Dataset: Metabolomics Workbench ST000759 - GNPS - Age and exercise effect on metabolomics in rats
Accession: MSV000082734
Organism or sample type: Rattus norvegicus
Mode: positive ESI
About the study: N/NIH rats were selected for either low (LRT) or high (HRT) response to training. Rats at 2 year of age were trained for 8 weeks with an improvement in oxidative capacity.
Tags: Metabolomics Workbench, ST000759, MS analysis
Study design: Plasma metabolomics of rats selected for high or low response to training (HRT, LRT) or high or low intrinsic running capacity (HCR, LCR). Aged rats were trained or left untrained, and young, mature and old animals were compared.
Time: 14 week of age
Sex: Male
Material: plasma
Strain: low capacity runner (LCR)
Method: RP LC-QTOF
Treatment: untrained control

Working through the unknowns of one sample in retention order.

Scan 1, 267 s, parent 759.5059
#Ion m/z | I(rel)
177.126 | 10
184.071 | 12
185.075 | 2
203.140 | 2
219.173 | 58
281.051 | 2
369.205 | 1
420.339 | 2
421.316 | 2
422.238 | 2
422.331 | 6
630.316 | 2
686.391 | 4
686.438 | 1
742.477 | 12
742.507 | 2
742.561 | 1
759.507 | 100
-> Neutral losses: NH3 to 742.477. Candidate ion formulas, none certain: C45H67N4O6+ (score 0.14, explains 80%). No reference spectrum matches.

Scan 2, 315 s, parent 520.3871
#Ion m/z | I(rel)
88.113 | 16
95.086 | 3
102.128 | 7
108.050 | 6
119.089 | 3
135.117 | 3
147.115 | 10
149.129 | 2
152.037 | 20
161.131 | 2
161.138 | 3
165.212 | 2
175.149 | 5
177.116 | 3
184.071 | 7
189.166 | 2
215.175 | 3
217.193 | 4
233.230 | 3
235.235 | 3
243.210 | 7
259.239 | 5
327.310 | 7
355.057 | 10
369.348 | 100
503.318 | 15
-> Fragments with one fitting formula: 102.128 C6H16N+, 88.113 C5H14N+. Formula: undetermined. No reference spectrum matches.

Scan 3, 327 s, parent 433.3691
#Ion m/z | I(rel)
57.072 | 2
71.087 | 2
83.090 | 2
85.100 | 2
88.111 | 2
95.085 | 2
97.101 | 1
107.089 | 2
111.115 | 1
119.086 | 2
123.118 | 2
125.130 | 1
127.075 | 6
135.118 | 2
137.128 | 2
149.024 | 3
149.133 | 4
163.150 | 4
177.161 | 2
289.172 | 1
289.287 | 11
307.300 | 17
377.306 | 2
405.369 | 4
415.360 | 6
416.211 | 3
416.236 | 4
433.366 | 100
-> Neutral losses: H2O to 415.360. Fragments with one fitting formula: 149.133 C11H17+, 123.118 C9H15+, 119.086 C9H11+, 97.101 C7H13+, 95.085 C7H11+, 88.111 C5H14N+, 85.100 C6H13+. Formula: undetermined. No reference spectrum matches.

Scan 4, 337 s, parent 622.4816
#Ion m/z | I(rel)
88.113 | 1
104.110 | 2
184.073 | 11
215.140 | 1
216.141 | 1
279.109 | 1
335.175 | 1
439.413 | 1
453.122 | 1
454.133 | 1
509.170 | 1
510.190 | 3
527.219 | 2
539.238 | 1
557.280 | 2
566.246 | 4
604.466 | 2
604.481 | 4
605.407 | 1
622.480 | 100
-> C33H69NO7P+; most likely C33H68NO7P as [M+H]+. No structure assigned.

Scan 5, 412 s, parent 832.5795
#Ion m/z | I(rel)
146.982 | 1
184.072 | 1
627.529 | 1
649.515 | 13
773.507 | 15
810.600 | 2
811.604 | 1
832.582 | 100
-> C46H84NNaO8P+; most likely C46H84NO8P as [M+Na]+. No structure assigned. Likely class: Glycerophospholipids. Confidence 0.80.
Annotated peaks: 773.507: C43H75NaO8P+ (C3H9N lost) | 832.582: C46H84NNaO8P+ precursor

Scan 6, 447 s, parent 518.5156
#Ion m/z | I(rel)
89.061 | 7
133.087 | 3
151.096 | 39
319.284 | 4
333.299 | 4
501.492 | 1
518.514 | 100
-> C31H68NO4+; most likely C31H64O4 as [M+NH4]+. No structure assigned. Likely class: Organooxygen compounds. Confidence 0.72.
Annotated peaks: 151.096: C6H15O4+ | 319.284: C18H39O4+ | 333.299: C19H41O4+ | 518.514: C31H68NO4+ precursor
Possible structures for C31H64O4 [M+NH4]+ (probability): 2-[2-(2-pentacosoxyethoxy)ethoxy]ethanol, CCCCCCCCCCCCCCCCCCCCCCCCCOCCOCCOCCO, p=0.39 | 1-[2-[2-(2-dodecoxyethoxy)ethoxy]ethoxy]tridecane, CCCCCCCCCCCCCOCCOCCOCCOCCCCCCCCCCCC, p=0.19 | not listed, p=0.42

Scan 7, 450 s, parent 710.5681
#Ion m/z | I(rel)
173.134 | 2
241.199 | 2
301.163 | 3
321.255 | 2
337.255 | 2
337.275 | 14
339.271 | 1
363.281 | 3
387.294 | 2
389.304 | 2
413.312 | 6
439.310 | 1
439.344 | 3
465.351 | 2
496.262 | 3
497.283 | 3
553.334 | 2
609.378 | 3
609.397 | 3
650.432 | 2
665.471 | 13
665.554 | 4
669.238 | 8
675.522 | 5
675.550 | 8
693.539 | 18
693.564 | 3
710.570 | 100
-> Tentative composition C45H76NO5+.

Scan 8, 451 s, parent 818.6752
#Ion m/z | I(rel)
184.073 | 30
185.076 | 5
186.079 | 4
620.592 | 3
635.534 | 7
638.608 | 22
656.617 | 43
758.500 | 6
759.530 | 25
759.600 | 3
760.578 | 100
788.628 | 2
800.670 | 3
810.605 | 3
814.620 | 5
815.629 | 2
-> Ion formula C46H92NO10+; adduct and structure open.

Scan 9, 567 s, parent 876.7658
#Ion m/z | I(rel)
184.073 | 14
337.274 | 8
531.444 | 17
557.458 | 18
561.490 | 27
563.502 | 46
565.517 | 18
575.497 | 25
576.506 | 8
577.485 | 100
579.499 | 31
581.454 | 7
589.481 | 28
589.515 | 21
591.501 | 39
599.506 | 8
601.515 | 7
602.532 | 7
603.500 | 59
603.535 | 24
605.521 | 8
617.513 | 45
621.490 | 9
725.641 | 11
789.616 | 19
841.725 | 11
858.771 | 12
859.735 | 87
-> C54H102NO7+; most likely C54H98O7 as [M+NH4]+. No structure assigned. Likely class: Glycerolipids. A better scan would help confirm this. Confidence 0.87.
Annotated peaks: 184.073: C9H12O4+• | 337.274: C21H37O3+ | 531.444: C34H59O4+ | 561.490: C36H65O4+ | 563.502: C36H67O4+ | 565.517: C36H69O4+ | 577.485: C36H65O5+ | 579.499: C36H67O5+ | 589.481: C37H65O5+ | 591.501: C37H67O5+ | 602.532: C35H72NO6+ | 603.500: C38H67O5+ | 603.535: C39H71O4+ | 617.513: C39H69O5+ | 841.725: C54H97O6+ (H2O + NH3 lost) | 859.735: C54H99O7+ (NH3 lost)

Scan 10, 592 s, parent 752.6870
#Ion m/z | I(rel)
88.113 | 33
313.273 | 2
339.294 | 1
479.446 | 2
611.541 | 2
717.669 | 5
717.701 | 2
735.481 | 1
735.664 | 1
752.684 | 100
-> Fragments with one fitting formula: 88.113 C5H14N+. Candidate ion formulas, none certain: C50H90NO3+ (score 0.33, explains 68%). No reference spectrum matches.

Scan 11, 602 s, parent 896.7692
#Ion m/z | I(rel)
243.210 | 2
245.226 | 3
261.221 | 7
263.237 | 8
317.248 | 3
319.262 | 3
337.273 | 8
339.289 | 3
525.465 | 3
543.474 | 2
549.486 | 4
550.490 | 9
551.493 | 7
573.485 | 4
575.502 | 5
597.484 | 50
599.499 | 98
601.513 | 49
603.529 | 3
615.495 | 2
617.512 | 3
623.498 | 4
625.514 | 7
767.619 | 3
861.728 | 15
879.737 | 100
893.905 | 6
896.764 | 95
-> Ion formula C57H102NO6+; adduct and structure open.

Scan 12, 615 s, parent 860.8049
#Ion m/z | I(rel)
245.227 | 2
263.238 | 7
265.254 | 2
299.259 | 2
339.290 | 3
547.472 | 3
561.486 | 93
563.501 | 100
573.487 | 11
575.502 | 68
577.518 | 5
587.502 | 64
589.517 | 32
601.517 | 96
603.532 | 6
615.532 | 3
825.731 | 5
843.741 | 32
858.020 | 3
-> Tentative composition C55H106NO5+.
Annotated peaks: 263.238: C18H31O+ | 561.486: C36H65O4+ | 563.501: C36H67O4+ | 575.502: C37H67O4+ | 577.518: C37H69O4+ | 589.517: C38H69O4+ | 603.532: C39H71O4+

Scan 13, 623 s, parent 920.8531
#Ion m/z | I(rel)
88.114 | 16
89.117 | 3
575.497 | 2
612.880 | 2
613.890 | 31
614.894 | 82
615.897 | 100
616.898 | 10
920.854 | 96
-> Tentative composition C58H112NO6+. The selected precursor is its M+2 isotope peak.

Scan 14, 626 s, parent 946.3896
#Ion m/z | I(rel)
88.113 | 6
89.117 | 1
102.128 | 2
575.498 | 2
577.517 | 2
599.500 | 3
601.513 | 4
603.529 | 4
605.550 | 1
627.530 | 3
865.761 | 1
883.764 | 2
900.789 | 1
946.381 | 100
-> Fragments with one fitting formula: 102.128 C6H16N+, 88.113 C5H14N+. Formula: undetermined. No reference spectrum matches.

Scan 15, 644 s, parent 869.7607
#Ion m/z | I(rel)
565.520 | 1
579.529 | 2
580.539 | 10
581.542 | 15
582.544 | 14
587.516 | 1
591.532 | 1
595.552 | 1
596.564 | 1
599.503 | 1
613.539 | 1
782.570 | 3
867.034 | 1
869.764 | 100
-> Ion formula C54H102NaO6+; adduct and structure open. This ion alone may not settle the call.

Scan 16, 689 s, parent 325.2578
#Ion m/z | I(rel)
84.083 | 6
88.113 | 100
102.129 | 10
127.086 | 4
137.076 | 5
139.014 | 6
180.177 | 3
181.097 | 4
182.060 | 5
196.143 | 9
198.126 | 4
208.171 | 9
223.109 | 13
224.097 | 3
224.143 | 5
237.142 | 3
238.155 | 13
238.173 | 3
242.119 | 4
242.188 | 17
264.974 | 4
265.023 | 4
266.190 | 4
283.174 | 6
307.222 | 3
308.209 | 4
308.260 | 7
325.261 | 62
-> Fragments with one fitting formula: 102.129 C6H16N+. Formula: undetermined. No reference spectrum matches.

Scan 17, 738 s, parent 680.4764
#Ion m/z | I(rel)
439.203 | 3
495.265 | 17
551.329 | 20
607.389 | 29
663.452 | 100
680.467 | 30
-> [M+NH4]+ of C42H63O4P, probably Tris(2,4-di-tert-butylphenyl)phosphate, CC(C)(C)c1ccc(OP(=O)(Oc2ccc(C(C)(C)C)cc2C(C)(C)C)Oc2ccc(C(C)(C)C)cc2C(C)(C)C)c(C(C)(C)C)c1. Likely class: Organic phosphoric acids and derivatives. Confidence 0.73.
Annotated peaks: 495.265: C30H40O4P+ | 551.329: C34H48O4P+ | 607.389: C38H56O4P+ (C4H11N lost) | 663.452: C42H64O4P+ (NH3 lost)
Possible structures for C42H63O4P [M+NH4]+ (probability): Tris(2,4-di-tert-butylphenyl)phosphate, CC(C)(C)c1ccc(OP(=O)(Oc2ccc(C(C)(C)C)cc2C(C)(C)C)Oc2ccc(C(C)(C)C)cc2C(C)(C)C)c(C(C)(C)C)c1, p=0.73 | tris(3,5-ditert-butylphenyl) phosphate, CC(C)(C)c1cc(OP(=O)(Oc2cc(C(C)(C)C)cc(C(C)(C)C)c2)Oc2cc(C(C)(C)C)cc(C(C)(C)C)c2)cc(C(C)(C)C)c1, p=0.04 | not listed, p=0.23

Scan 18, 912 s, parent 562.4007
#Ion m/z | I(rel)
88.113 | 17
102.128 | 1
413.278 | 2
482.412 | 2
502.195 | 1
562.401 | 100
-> Fragments with one fitting formula: 102.128 C6H16N+, 88.113 C5H14N+. Formula: undetermined. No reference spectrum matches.

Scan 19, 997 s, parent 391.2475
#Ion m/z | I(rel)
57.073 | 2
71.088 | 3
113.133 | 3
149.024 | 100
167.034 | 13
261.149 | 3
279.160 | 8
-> Candidate ion formulas, none certain: C23H35O5+ (score 0.76, explains 87%). The first would be C23H34O5 as [M+H]+. Assuming C23H35O5+: main product ions: 279.160 C16H23O4+, 167.034 C8H7O4+, 149.024 C8H5O3+. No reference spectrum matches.
